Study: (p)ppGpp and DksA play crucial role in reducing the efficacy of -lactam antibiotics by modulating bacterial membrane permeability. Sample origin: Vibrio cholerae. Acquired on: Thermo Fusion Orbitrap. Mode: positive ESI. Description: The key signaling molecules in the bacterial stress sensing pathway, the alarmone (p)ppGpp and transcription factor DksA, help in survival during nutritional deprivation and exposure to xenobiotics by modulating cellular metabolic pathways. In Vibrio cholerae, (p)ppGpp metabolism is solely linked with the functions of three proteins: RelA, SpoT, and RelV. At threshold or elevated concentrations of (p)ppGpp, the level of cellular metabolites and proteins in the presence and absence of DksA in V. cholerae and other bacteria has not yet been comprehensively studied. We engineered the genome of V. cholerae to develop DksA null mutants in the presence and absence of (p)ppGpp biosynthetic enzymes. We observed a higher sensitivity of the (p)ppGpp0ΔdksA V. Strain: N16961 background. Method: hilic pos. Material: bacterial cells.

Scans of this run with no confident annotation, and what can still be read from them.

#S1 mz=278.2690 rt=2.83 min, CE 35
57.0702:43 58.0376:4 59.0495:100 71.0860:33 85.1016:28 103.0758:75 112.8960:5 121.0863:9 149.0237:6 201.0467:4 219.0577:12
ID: Peaks explained: 121.0863 C5H13O3+, 103.0758 C5H11O2+, 85.1016 C6H13+, 71.0860 C5H11+, 59.0495 C3H7O+, 57.0702 C4H9+. [M+NH4]+ of C15H32O3; a weak lead is 1-[2-(2-methoxyethoxy)ethoxy]decane, CCCCCCCCCCOCCOCCOC or something close to it. Likely class: Organooxygen compounds.
Candidates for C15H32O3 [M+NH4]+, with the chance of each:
1-[2-(2-methoxyethoxy)ethoxy]decane, CCCCCCCCCCOCCOCCOC: 52%
2-(1-decoxypropan-2-yloxy)ethanol, CCCCCCCCCCOCC(C)OCCO: 4%
something else: 44%

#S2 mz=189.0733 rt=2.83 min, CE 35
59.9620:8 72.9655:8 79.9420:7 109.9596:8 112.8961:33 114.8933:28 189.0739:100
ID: Tentative composition C6H14NaO5+. Another ion of the same compound would help confirm this.

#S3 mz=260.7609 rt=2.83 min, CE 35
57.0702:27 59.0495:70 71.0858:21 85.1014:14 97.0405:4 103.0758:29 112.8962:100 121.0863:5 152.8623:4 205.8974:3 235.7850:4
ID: Formula: undetermined. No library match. The spectrum may be mixed.

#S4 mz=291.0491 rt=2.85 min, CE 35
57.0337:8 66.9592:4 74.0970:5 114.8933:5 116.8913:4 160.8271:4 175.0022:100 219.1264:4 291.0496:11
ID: Formula candidates: C8H12N4O6P+ 0.61. The first would be C8H11N4O6P as [M+H]+. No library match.

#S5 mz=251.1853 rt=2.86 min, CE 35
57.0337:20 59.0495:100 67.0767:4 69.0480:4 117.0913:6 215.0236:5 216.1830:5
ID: Main product ions: 117.0913 C6H13O2+, 59.0495 C3H7O+, 57.0337 C3H5O+. [M+H]+ of C12H26O5; a weak lead is Tetrapropylene glycol, CC(O)COC(C)COC(C)COC(C)CO or something close to it. Likely class: Organooxygen compounds.
Candidates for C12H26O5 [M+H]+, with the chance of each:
Tetrapropylene glycol, CC(O)COC(C)COC(C)COC(C)CO: 38%
CC(O)COCC(C)OC(C)COCC(C)O: 7%
1-[2-[2-(2-hydroxypropoxy)propoxy]propoxy]propan-2-ol, CC(O)COCC(C)OCC(C)OCC(C)O: 6%
3-[3-[3-(3-hydroxypropoxy)propoxy]propoxy]propan-1-ol, OCCCOCCCOCCCOCCCO: 4%
something else: 45%

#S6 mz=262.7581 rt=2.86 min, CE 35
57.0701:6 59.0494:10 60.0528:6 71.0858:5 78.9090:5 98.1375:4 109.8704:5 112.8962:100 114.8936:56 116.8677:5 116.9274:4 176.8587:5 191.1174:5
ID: Likely inorganic or metal-containing ion. A better scan would help confirm this.

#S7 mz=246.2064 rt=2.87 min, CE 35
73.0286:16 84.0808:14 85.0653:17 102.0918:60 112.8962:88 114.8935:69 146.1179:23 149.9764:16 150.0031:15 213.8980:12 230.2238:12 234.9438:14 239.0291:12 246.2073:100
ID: Ion formula C13H28NO3+; adduct and structure open. A better scan would help confirm this. Some main peaks are unassigned, so the spectrum may be mixed.

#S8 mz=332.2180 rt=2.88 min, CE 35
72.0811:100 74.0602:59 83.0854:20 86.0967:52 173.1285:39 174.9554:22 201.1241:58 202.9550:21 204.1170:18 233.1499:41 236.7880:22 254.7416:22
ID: Fragment formulas: 201.1241 C9H17N2O3+, 74.0602 C3H8NO+, 72.0811 C4H10N+. Ion C15H30N3O5+, likely [M+H]+ of C15H29N3O5; structure open. Likely class: Polypeptides.
Candidates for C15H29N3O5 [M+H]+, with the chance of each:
Val-Thr-Leu, CC(C)CC(NC(=O)C(NC(=O)C(N)C(C)C)C(C)O)C(=O)O: 16%
Val-Thr-Ile, CCC(C)C(NC(=O)C(NC(=O)C(N)C(C)C)C(C)O)C(=O)O: 6%
something else: 78%

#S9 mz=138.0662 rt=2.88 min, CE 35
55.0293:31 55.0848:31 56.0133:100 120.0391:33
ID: Main product ions: 56.0133 C2H2NO+, 55.0293 C2H3N2+. Ion C6H8N3O+, likely [M+H]+ of C6H7N3O; structure open. The spectrum may be mixed.
Candidates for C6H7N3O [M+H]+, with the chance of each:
2-ethyl-4H-imidazo[4,5-d][1,3]oxazole, CCc1nc2[nH]cnc2o1: 28%
3-ethyl-5-hydroxyimidazole-4-carbonitrile, CCn1cnc(O)c1C#N: 5%
1-ethyl-4-hydroxypyrazole-3-carbonitrile, CCn1cc(O)c(C#N)n1: 4%
something else: 63%

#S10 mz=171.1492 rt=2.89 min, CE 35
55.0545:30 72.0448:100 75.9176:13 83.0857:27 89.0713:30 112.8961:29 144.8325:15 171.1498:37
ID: Fragments: 89.0713 C3H9N2O+, 83.0857 C6H11+, 72.0448 C3H6NO+, 55.0545 C4H7+. Tentatively 3-Cyclohexyl-1,1-dimethylurea, CN(C)C(=O)NC1CCCCC1 (C9H18N2O, [M+H]+).
Candidates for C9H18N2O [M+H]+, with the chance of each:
3-Cyclohexyl-1,1-dimethylurea, CN(C)C(=O)NC1CCCCC1: 59%
N,N,4,4,6-pentamethyl-5,6-dihydro-1,3-oxazin-2-amine, CC1CC(C)(C)N=C(N(C)C)O1: 5%
something else: 36%

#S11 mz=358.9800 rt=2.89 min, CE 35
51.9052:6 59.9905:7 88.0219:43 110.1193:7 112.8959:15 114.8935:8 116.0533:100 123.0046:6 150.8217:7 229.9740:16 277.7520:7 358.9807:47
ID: Reads as aluminium adduct ion (AlC15H8O7S+).

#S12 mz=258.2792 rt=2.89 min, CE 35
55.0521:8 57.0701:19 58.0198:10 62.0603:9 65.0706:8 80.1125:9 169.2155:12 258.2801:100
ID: Tentative composition C16H36NO+.

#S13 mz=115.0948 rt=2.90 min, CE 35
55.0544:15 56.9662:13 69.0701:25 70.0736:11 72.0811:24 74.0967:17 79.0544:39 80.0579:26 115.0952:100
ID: Mass differences fit H2O + NH3 to 80.0579. Tentatively Caprolactam, OC1=NCCCCC1 (C6H11NO, [M+H]+). The selected precursor is its M+1 isotope peak. The spectrum may be mixed.

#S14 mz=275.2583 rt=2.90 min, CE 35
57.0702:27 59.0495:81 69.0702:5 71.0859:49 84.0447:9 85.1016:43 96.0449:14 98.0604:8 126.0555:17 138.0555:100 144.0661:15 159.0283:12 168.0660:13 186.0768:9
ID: Fragment formulas: 71.0859 C5H11+, 59.0495 C3H7O+. Ion C16H35O3+, likely [M+H]+ of C16H34O3; structure open.
Candidates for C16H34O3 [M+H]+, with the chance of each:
1-(1-decoxypropan-2-yloxy)propan-2-ol, CCCCCCCCCCOCC(C)OCC(C)O: 34%
2-(2-decoxypropoxy)propan-1-ol, CCCCCCCCCCOC(C)COC(C)CO: 6%
something else: 60%

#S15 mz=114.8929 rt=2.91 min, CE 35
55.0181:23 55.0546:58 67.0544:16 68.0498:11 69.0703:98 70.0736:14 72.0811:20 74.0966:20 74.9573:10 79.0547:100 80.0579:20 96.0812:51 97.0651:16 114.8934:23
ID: Formula: undetermined. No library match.
